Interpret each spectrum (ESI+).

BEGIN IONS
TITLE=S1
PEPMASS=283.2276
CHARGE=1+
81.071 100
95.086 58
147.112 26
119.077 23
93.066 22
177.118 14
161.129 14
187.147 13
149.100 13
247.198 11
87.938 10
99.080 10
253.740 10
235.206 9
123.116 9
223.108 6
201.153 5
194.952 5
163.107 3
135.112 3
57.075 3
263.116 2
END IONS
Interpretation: By mass alone: 81.071 C6H9+. Candidate ion formulas, none certain: C17H31O3+ (score 0.28, explains 40%). RT 1549 s.

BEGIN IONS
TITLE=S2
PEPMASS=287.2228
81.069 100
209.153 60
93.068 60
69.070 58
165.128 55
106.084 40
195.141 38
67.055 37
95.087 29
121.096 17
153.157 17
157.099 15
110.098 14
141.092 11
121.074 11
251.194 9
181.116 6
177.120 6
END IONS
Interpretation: Ion formula probably C16H31O4+. Estimated probability 0.89. RT 1550 s.
Assigned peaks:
  67.055: C5H7+
  69.070: C5H9+
  81.069: C6H9+
  95.087: C7H11+
  141.092: C8H13O2+
  157.099: C12H13+
  209.153: C13H21O2+

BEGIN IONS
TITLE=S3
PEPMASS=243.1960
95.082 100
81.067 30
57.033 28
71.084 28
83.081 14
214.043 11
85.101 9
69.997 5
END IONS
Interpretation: Ion formula probably C14H27O3+. Some main peaks are unassigned, so the spectrum may be mixed. RT 1550 s.

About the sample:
Species: Nocardia sp.
Mass spectrometer: 6530A Q-TOF LC/MS
This injection: strain: CC227C; latitude and longitude as deposited: 26.59 N, 102.03 W
Dataset: Mexican Actinobacterial Isolates
Tags: Streptomyces, Nocardia, Natural products
Accession: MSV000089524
